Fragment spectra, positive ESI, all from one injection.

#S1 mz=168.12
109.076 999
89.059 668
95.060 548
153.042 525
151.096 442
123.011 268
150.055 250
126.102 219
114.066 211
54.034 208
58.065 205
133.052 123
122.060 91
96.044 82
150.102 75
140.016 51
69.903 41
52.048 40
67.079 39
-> Not annotated. Retention 350 s.

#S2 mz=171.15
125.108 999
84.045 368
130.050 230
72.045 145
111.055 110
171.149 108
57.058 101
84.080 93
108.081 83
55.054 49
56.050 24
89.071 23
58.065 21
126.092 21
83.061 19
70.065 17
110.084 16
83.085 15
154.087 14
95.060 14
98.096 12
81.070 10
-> Small ions: 125.108 C7H13N2+, 84.080 C5H10N+, 84.045 C4H6NO+, 72.045 C3H6NO+. Often a marker: 84.045 (glutamate or glutamine fragment); isomers are possible. Retention 352 s.

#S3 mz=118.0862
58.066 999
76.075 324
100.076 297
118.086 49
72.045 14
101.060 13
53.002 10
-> Small ions: 100.076 C5H10NO+, 76.075 C3H10NO+. Retention 353 s.

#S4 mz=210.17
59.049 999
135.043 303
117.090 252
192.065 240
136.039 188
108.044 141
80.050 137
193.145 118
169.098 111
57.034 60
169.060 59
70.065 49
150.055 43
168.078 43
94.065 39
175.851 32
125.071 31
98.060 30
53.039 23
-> No annotation. Retention 353 s.

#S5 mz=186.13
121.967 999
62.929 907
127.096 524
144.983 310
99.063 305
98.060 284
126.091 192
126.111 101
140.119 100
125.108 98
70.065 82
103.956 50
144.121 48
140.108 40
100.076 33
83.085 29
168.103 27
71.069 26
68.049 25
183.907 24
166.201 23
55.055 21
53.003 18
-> Small ions: 70.065 C4H8N+. Retention 354 s.

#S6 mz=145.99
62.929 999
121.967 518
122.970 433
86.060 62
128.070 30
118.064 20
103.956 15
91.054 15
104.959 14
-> Reads as inorganic or metal-containing ion. Retention 354 s.

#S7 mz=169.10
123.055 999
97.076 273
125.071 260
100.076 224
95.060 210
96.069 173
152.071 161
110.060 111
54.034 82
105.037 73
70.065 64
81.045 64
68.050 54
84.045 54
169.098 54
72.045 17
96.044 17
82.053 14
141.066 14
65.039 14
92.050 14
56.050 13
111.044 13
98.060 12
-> Not annotated. Retention 356 s.

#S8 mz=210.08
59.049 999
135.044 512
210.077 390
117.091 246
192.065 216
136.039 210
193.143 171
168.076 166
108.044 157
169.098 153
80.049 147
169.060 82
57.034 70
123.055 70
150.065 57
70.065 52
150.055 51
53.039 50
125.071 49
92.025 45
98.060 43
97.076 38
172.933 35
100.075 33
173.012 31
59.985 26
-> Small ions: 117.091 C6H13O2+, 80.049 C5H6N+, 70.065 C4H8N+, 59.049 C3H7O+, 57.034 C3H5O+, 53.039 C4H5+. Retention 356 s.

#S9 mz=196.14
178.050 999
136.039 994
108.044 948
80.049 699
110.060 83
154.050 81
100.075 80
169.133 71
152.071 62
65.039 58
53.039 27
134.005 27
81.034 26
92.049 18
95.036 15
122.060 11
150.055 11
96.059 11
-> Small ions: 100.075 C5H10NO+. Retention 357 s.

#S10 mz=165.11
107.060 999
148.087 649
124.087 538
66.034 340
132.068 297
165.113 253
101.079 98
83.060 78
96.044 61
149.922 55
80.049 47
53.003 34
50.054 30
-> Small ions: 83.060 C4H7N2+. Retention 357 s.

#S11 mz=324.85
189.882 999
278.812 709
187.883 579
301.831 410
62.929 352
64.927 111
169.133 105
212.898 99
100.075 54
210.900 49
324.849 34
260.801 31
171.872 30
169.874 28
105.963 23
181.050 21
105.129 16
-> Reads as inorganic or metal-containing ion. Retention 357 s.

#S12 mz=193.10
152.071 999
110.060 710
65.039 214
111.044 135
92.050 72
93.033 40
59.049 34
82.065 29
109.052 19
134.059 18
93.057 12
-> Small ions: 65.039 C5H5+. Retention 358 s.

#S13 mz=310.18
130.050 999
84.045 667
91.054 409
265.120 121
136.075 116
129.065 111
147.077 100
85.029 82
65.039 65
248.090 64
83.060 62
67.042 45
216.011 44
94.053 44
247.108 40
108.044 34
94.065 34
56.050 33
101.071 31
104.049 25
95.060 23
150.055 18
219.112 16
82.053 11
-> Small ions: 147.077 C5H11N2O3+, 136.075 C8H10NO+, 91.054 C7H7+, 85.029 C4H5O2+, 84.045 C4H6NO+, 83.060 C4H7N2+, 65.039 C5H5+. Often a marker: 91.054 (benzyl or tropylium), 84.045 (glutamate or glutamine fragment); isomers are possible. Retention 358 s.

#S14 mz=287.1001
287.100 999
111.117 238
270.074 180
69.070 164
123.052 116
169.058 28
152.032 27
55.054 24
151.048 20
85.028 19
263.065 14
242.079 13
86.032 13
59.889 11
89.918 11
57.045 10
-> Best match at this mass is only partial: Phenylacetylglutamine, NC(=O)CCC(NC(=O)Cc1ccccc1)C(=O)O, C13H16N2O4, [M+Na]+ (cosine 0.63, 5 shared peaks). Small ions: 69.070 C5H9+, 55.054 C4H7+. Retention 358 s.

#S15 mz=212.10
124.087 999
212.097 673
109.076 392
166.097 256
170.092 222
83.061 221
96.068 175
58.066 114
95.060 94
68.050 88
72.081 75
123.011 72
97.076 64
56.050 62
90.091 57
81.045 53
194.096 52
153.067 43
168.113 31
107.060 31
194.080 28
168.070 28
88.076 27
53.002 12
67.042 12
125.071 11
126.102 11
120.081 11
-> Small ions: 170.092 C7H12N3O2+, 97.076 C5H9N2+, 90.091 C4H12NO+, 83.061 C4H7N2+, 72.081 C4H10N+, 68.050 C4H6N+, 58.066 C3H8N+, 56.050 C3H6N+. Retention 358 s.

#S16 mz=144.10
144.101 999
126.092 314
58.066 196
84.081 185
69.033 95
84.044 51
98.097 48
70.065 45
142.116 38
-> Small ions: 84.044 C4H6NO+, 70.065 C4H8N+, 69.033 C4H5O+. Often a marker: 84.044 (glutamate or glutamine fragment); isomers are possible. Retention 359 s.

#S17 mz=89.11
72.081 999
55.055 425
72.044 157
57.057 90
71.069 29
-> No confident match or formula. Retention 360 s.

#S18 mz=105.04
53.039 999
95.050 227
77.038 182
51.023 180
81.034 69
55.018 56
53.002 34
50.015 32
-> No confident match or formula. Retention 360 s.

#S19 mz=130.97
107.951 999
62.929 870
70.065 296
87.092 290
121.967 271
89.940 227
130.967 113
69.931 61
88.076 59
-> Reads as inorganic or metal-containing ion. Retention 360 s.

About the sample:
Organism or sample type: Homo sapiens
Acquired on: Q Exactive
Study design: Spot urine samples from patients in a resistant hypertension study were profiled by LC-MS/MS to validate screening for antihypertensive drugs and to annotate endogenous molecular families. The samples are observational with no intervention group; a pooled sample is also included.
Smoking: NonSmoker
Extract: chloroform/methanol/water (1:3:1)
Clinical group: resistant hypertension patients
Material: urine
Method: pHILIC, Q Exactive, positive mode MS/MS
Dataset: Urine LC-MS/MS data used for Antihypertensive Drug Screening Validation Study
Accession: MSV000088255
